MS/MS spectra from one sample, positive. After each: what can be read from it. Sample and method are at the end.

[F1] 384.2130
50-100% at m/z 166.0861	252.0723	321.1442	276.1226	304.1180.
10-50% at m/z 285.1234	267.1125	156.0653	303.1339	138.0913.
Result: Fragments with one fitting formula: 156.0653 C7H10NO3+, 138.0913 C8H12NO+. No formula scored well. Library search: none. Observed at 113 s.

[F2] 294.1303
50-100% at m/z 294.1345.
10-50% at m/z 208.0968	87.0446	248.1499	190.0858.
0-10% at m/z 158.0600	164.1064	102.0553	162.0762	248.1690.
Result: Fragments with one fitting formula: 162.0762 C6H12NO4+, 102.0553 C4H8NO2+, 87.0446 C4H7O2+. No formula scored well. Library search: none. Observed at 72 s.

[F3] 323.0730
50-100% at m/z 323.0735 [precursor]	185.0419 [C6H10NaO5+].
10-50% at m/z 161.0207 [C7H6NaO3+]	203.0528 [C6H12NaO6+]	85.0291 [C4H5O2+]	109.1014 [C8H13+].
0-10% at m/z 97.0289 [C5H5O2+]	149.0956 [C10H13O+]	247.9389	121.1014 [C9H13+].
Result: [M+Na]+ of C13H16O8; a weak lead is Benzoic acid + 1O, O-Hex, O=C(O)c1ccccc1OC1OC(CO)C(O)C(O)C1O or something close to it. Observed at 162 s.
Possible structures for C13H16O8 [M+Na]+ (probability): Benzoic acid + 1O, O-Hex, O=C(O)c1ccccc1OC1OC(CO)C(O)C(O)C1O 0.13; glucosyl salicylate, O=C(OC1OC(CO)C(O)C(O)C1O)c1ccccc1O 0.06; something else 0.81

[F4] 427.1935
50-100% at m/z 427.1937 [precursor].
10-50% at m/z 397.1826 [C18H30NaO8+]	203.0525 [C6H12NaO6+].
0-10% at m/z 249.1467 [C13H22NaO3+].
Result: Tentative composition C19H32NaO9+. Observed at 145 s.

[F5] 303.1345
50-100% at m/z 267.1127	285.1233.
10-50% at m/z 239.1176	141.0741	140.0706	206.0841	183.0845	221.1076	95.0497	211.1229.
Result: Mass differences fit H2O to 285.1233. Formula candidates: C16H19N2O4+ 0.72. If right, neutral C16H18N2O4, [M+H]+. If C16H19N2O4+: main product ions: 285.1233 C16H17N2O3+, 267.1127 C16H15N2O2+, 239.1176 C15H15N2O+, 221.1076 C15H13N2+, 211.1229 C14H15N2+, 140.0706 C7H10NO2+, 95.0497 C6H7O+. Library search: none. Observed at 148 s.

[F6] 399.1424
50-100% at m/z 203.0701 [C12H11O3+].
10-50% at m/z 131.0492 [C9H7O+]	217.0494 [C12H9O4+]	163.0752 [C10H11O2+]	191.0701 [C11H11O3+]	149.0595 [C9H9O2+]	209.0807 [C11H13O4+]	349.1063 [C21H17O5+]	321.1118 [C20H17O4+]	367.1174 [C21H19O6+].
Result: Tentative composition C22H23O7+. Observed at 171 s.

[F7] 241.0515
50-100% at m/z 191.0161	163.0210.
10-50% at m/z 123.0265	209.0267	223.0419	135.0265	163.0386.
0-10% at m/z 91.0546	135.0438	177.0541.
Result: Mass differences fit H2O to 223.0419, CH4O to 209.0267. Fragments with one fitting formula: 91.0546 C7H7+. No formula scored well. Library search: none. Observed at 116 s.

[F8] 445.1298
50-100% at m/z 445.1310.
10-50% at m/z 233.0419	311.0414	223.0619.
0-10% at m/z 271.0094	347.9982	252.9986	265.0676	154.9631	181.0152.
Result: [M+Na]+ of C17H26O12; probably Lamiide, COC(=O)C1=COC(OC2OC(CO)C(O)C(O)C2O)C2C1(O)CC(O)C2(C)O or a near isomer. Observed at 76 s.

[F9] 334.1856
50-100% at m/z 127.0754 [C7H11O2+].
10-50% at m/z 109.0650 [C7H9O+]	81.0704 [C6H9+].
Result: Tentative composition C15H28NO7+. Observed at 101 s.

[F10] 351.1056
50-100% at m/z 351.1046 [precursor].
10-50% at m/z 189.0523 [C9H10NaO3+]	153.1274 [C10H17O+]	95.0859 [C7H11+]	107.0856 [C8H11+]	135.1167 [C10H15+]	93.0703 [C7H9+]	263.0732 [C8H16NaO8+]	171.1377	113.0965 [C7H13O+].
Result: Tentative composition C15H20NaO8+. Another ion of the same compound would help confirm this. Observed at 179 s.

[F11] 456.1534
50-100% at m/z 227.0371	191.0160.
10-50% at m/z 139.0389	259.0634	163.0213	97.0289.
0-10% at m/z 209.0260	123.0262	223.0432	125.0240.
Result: Fragments with one fitting formula: 139.0389 C7H7O3+, 97.0289 C5H5O2+. No formula scored well. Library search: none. Observed at 145 s.

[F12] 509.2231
50-100% at m/z 85.0289 [C4H5O2+]	141.0181 [C6H5O4+]	107.0859 [C8H11+]	135.1168 [C10H15+]	145.0495 [C6H9O4+]	93.0703 [C7H9+]	127.0390 [C6H7O3+].
10-50% at m/z 97.0288 [C5H5O2+]	163.0604 [C6H11O5+]	109.0285 [C6H5O2+].
Result: Tentative composition C22H37O13+. Another ion of the same compound would help confirm this. Observed at 202 s.

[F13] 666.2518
50-100% at m/z 207.1377 [C13H19O2+]	199.1480 [C15H19+]	127.0390 [C6H7O3+]	155.1064 [C9H15O2+]	85.0289 [C4H5O2+]	149.0960 [C10H13O+]	105.0185 [C3H5O4+].
10-50% at m/z 95.0860 [C7H11+]	99.0444 [C5H7O2+]	189.1271 [C13H17O+].
Result: Tentative composition C33H41NNaO12+. Another ion of the same compound would help confirm this. Observed at 199 s.

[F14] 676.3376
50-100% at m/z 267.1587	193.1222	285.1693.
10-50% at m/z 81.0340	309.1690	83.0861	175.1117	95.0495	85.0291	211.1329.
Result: Formula candidates: C28H54NO17+ 0.84; C41H46N3O6+ 0.14. If C28H54NO17+: peaks explained: 309.1690 C17H25O5+, 285.1693 C15H25O5+, 267.1587 C15H23O4+, 211.1329 C12H19O3+, 193.1222 C12H17O2+, 175.1117 C12H15O+, 95.0495 C6H7O+, 85.0291 C4H5O2+, 83.0861 C6H11+, 81.0340 C5H5O+. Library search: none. Observed at 194 s.

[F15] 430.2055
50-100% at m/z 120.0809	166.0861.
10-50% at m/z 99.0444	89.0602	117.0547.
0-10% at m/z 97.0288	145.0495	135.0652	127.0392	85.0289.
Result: Fragments with one fitting formula: 120.0809 C8H10N+, 117.0547 C5H9O3+, 99.0444 C5H7O2+, 97.0288 C5H5O2+, 89.0602 C4H9O2+. Commonly read as 120.0809 (phenylalanine immonium), 89.0602 (polyethylene glycol unit), though other structures fit. Formula candidates: C20H32NO9+ 0.31. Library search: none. Observed at 67 s.

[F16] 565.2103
50-100% at m/z 389.1778 [C16H30NaO9+].
10-50% at m/z 445.1313 [C17H26NaO12+]	565.2107 [precursor].
Result: Ion C22H38NaO15+, likely [M+Na]+ of C22H38O15; structure open. Another ion of the same compound would help confirm this. Observed at 151 s.

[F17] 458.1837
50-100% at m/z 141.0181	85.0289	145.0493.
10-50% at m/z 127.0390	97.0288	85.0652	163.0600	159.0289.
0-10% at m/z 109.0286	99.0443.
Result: Fragments with one fitting formula: 163.0600 C6H11O5+, 159.0289 C6H7O5+, 145.0493 C6H9O4+, 141.0181 C6H5O4+, 127.0390 C6H7O3+, 109.0286 C6H5O2+, 99.0443 C5H7O2+, 97.0288 C5H5O2+, 85.0652 C5H9O+, 85.0289 C4H5O2+. Commonly read as 163.0600 (hexose oxonium), though other structures fit. Formula candidates: C15H33NNaO13+ 0.12. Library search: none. Observed at 71 s.

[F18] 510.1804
50-100% at m/z 209.0807 [C11H13O4+]	209.1534 [C13H21O2+].
10-50% at m/z 127.0391 [C6H7O3+]	177.0544 [C10H9O3+]	167.1429 [C11H19O+]	195.0653 [C10H11O4+]	151.1118 [C10H15O+]	153.0909 [C9H13O2+]	95.0496 [C6H7O+]	145.0493 [C6H9O4+].
Result: Tentative composition C20H32NO14+. Another ion of the same compound would help confirm this. Observed at 185 s.

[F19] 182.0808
50-100% at m/z 182.0810 [precursor].
10-50% at m/z 136.0756 [C8H10NO+]	122.0689	164.0699 [C9H10NO2+]	122.0604 [C7H8NO+]	140.0707 [C7H10NO2+]	150.0551 [C8H8NO2+]	124.0764 [C7H10NO+]	150.0639	154.0869 [C8H12NO2+].
Result: Ion C9H12NO3+, likely [M+H]+ of C9H11NO3; structure open. Observed at 75 s.

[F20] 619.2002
50-100% at m/z 619.1984 [precursor]	457.1470 [C22H26NaO9+].
10-50% at m/z 321.0571.
0-10% at m/z 476.2026 [C23H33NaO9+•]	494.3792	137.0594 [C8H9O2+]	148.9995	85.0290 [C4H5O2+]	325.0836	182.0794.
Result: Tentative composition C28H36NaO14+. A better scan would help confirm this. Observed at 195 s.

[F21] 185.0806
50-100% at m/z 84.9602	121.0649 [C8H9O+].
10-50% at m/z 93.0703 [C7H9+]	149.0596 [C9H9O2+]	81.0704 [C6H9+]	125.9862	143.9967	139.0753 [C8H11O2+]	83.0497 [C5H7O+]	114.9565.
Result: Ion formula C9H13O4+; adduct and structure open. Possibly formed in the source. Observed at 82 s.

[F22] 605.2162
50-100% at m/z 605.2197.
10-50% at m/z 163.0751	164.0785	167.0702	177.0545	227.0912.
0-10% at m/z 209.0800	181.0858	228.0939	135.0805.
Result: Fragments with one fitting formula: 135.0805 C9H11O+. No formula scored well. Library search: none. Observed at 202 s.

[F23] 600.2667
50-100% at m/z 167.0701 [C9H11O3+]	249.1118 [C14H17O4+]	187.0752 [C12H11O2+].
10-50% at m/z 219.1012 [C13H15O3+]	231.1012 [C14H15O3+]	385.1642	204.0779 [C12H12O3+•]	159.0803 [C11H11O+]	107.0495 [C7H7O+]	127.0390 [C6H7O3+].
Result: Ion C28H42NO13+, likely [M+NH4]+ of C28H38O13; structure open. Observed at 203 s.

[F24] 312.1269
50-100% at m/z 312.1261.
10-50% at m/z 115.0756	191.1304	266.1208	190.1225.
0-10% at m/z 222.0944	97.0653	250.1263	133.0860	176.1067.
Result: Mass differences fit CH2O2 to 266.1208. Formula candidates: C15H22NO4S+ 0.59. If right, neutral C15H21NO4S, [M+H]+. If C15H22NO4S+: fragments: 266.1208 C14H20NO2S+, 250.1263 C14H20NOS+, 222.0944 C12H16NOS+, 190.1225 C12H16NO+, 176.1067 C11H14NO+, 115.0756 C6H11O2+, 97.0653 C6H9O+. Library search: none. Observed at 140 s.

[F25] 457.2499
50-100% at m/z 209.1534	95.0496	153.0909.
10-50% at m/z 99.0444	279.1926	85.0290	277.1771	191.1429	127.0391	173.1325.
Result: Fragments with one fitting formula: 173.1325 C13H17+, 127.0391 C6H7O3+, 99.0444 C5H7O2+, 95.0496 C6H7O+. No formula scored well. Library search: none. Observed at 191 s.

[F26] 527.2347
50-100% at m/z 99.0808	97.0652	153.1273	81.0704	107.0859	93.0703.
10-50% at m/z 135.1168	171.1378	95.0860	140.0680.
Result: Fragments with one fitting formula: 171.1378 C10H19O2+, 153.1273 C10H17O+, 135.1168 C10H15+, 107.0859 C8H11+, 99.0808 C6H11O+, 97.0652 C6H9O+, 95.0860 C7H11+, 93.0703 C7H9+. No formula scored well. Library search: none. Observed at 180 s.

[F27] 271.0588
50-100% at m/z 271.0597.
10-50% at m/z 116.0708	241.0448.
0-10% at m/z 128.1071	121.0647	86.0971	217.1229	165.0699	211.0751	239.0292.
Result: Fragments with one fitting formula: 121.0647 C8H9O+, 116.0708 C5H10NO2+. No formula scored well. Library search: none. Observed at 199 s.

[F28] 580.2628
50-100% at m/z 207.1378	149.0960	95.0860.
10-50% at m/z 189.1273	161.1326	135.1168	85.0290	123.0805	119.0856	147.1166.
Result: Fragments with one fitting formula: 161.1326 C12H17+, 149.0960 C10H13O+, 147.1166 C11H15+, 135.1168 C10H15+, 123.0805 C8H11O+, 119.0856 C9H11+, 95.0860 C7H11+, 85.0290 C4H5O2+. No formula scored well. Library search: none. Observed at 187 s.

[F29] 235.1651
50-100% at m/z 144.1017 [C7H14NO2+].
10-50% at m/z 190.1071 [C8H16NO4+]	113.9639	102.0916 [C5H12NO+]	85.0653 [C5H9O+]	84.0812 [C5H10N+].
0-10% at m/z 148.0966 [C6H14NO3+].
Result: Ion C10H23N2O4+, likely [M+NH4]+ of C10H19NO4; structure open. Class: Carboxylic acids and derivatives. Observed at 66 s.

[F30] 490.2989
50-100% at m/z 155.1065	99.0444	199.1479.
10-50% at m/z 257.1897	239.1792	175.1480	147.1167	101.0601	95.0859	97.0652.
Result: Fragments with one fitting formula: 155.1065 C9H15O2+, 147.1167 C11H15+, 101.0601 C5H9O2+, 99.0444 C5H7O2+, 97.0652 C6H9O+, 95.0859 C7H11+. Formula candidates: C28H44NO4S+ 0.42. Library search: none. Observed at 197 s.

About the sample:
Species: Stachytarpheta cayennensis
Mass spectrometer: Q Exactive
Preparation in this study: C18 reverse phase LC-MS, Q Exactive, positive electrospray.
Latitude and longitude as deposited: 21.62 N, 158.01 W
Extract: methanol-water (4:1)
Material: plant
Method: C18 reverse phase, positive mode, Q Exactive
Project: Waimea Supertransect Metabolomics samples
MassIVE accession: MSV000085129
